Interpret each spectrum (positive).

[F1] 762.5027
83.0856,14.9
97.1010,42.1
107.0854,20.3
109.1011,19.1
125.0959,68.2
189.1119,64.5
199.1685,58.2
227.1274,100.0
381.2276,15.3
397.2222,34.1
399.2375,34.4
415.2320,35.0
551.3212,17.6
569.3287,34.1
C39H72NO13+; most likely C39H68O13 as [M+NH4]+. No structure assigned. Elutes at 5.6 min.

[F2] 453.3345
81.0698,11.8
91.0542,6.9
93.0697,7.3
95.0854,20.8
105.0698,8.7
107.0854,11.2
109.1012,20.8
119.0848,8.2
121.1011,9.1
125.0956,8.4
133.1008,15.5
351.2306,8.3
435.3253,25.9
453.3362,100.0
Ion formula C30H45O3+; adduct and structure open. This scan alone may not settle the call. Elutes at 5.6 min.

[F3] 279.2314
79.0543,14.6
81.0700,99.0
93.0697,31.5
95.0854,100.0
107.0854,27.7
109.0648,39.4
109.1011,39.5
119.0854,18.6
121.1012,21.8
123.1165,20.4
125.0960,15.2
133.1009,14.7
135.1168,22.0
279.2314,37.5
Likely the lipid FA 18:3 (C18H30O2, [M+H]+). Elutes at 5.8 min.

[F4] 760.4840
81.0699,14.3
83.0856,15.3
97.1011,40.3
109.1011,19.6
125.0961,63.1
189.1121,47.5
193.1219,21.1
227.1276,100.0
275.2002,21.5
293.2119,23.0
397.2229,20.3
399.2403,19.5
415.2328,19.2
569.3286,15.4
C39H70NO13+; most likely C39H66O13 as [M+NH4]+. No structure assigned. Elutes at 5.8 min.

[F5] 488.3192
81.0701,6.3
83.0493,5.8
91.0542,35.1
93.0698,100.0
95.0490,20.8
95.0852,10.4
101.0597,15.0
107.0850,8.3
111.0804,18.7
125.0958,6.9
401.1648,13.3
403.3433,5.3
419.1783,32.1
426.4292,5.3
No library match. Formula: undetermined. Small ions: 111.0804 C7H11O+, 101.0597 C5H9O2+, 95.0490 C6H7O+, 93.0698 C7H9+, 91.0542 C7H7+. Commonly read as 91.0542 (benzyl or tropylium), though other structures fit. Elutes at 5.9 min.

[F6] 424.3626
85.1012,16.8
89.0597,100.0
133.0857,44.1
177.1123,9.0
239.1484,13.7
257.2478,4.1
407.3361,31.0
Likely Laureth-5, CCCCCCCCCCCCOCCOCCOCCOCCOCCO or a close isomer (C22H46O6, [M+NH4]+). Class: Organooxygen compounds. Elutes at 6.1 min.
Chance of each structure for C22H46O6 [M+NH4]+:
- Laureth-5, CCCCCCCCCCCCOCCOCCOCCOCCOCCO 0.82
- something else 0.18

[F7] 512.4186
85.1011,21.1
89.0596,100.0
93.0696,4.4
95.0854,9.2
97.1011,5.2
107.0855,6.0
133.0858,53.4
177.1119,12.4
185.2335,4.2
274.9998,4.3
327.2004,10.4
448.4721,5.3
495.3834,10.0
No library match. Formula: undetermined. Small ions: 133.0858 C6H13O3+, 107.0855 C8H11+, 95.0854 C7H11+, 89.0596 C4H9O2+, 85.1011 C6H13+. Commonly read as 133.0858 (polyethylene glycol unit), 89.0596 (polyethylene glycol unit), though other structures fit. Elutes at 6.2 min.

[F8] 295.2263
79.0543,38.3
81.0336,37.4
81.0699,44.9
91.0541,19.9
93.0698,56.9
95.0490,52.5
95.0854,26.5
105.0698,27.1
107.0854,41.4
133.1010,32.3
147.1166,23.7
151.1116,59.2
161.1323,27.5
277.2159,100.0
C18H31O3+; most likely C18H30O3 as [M+H]+. No structure assigned. Class: Fatty Acyls. Elutes at 6.2 min.

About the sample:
Source given for the study: Homo sapiens
Mass spectrometer: Q Exactive
Extract: ethanol
Material: surface swab
Setting: house
Study: Homechem LCMS data
